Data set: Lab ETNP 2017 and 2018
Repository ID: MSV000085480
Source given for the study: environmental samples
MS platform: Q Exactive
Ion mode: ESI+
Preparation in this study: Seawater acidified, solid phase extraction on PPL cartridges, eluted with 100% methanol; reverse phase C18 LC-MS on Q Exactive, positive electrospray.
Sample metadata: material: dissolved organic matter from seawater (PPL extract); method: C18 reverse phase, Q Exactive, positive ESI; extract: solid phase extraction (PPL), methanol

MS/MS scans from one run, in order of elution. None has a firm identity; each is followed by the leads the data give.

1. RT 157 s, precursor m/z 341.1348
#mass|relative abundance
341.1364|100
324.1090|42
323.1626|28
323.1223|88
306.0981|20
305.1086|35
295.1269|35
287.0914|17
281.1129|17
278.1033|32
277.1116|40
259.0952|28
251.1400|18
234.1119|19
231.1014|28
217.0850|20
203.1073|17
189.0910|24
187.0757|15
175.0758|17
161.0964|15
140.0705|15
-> The ion is C15H21N2O7+. This scan alone may not settle the call. Confidence 0.90.
Peaks: m/z 341.1364 precursor | m/z 324.1090 C15H18NO7+ | m/z 306.0981 C15H16NO6+ | m/z 281.1129 C13H17N2O5+ | m/z 278.1033 C14H16NO5+ | m/z 251.1400 C13H19N2O3+ | m/z 234.1119 C13H16NO3+ | m/z 231.1014 C14H15O3+ | m/z 203.1073 C13H15O2+ | m/z 189.0910 C12H13O2+ | m/z 187.0757 C12H11O2+ | m/z 175.0758 C11H11O2+ | m/z 161.0964 C11H13O+ | m/z 140.0705 C7H10NO2+

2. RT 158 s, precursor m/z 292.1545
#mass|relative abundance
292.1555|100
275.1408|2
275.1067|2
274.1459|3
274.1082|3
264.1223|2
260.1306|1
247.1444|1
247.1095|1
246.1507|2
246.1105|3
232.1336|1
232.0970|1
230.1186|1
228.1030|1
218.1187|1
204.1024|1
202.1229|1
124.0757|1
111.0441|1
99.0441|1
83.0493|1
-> C16H22NO4+; most likely C16H21NO4 as [M+H]+. No structure assigned. Confidence 0.78.
Peaks: m/z 292.1555 precursor | m/z 264.1223 C14H18NO4+ | m/z 232.1336 C14H18NO2+ | m/z 232.0970 C13H14NO3+ | m/z 230.1186 C14H16NO2+ | m/z 228.1030 C14H14NO2+ | m/z 218.1187 C13H16NO2+ | m/z 204.1024 C12H14NO2+ | m/z 202.1229 C13H16NO+ | m/z 124.0757 C7H10NO+ | m/z 111.0441 C6H7O2+ | m/z 99.0441 C5H7O2+ | m/z 83.0493 C5H7O+
Chance of each structure for C16H21NO4 [M+H]+: 0.15 4-cyano-4-(3,4-dimethoxyphenyl)-5-methylhexanoic acid, COc1ccc(C(C#N)(CCC(=O)O)C(C)C)cc1OC | 0.05 CCN(CC)c1ccc2c(c1)OC(=O)C(CC(=O)O)C2C | 0.04 CCOC(=O)c1c(C)nc2c(c1C)C(=O)CC(C)(C)C2O | 0.76 something else

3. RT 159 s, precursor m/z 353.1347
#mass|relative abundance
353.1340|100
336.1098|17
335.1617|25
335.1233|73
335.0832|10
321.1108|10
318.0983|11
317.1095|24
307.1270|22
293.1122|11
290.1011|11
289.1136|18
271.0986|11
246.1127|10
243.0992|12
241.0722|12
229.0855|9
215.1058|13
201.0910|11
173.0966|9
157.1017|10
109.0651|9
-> Ion formula probably C16H21N2O7+. This scan alone may not settle the call. Confidence 0.86.
Peaks: m/z 353.1340 precursor | m/z 335.1233 C16H19N2O6+ | m/z 318.0983 C16H16NO6+ | m/z 246.1127 C14H16NO3+ | m/z 229.0855 C14H13O3+ | m/z 215.1058 C14H15O2+ | m/z 201.0910 C13H13O2+ | m/z 173.0966 C12H13O+ | m/z 157.1017 C12H13+ | m/z 109.0651 C7H9O+
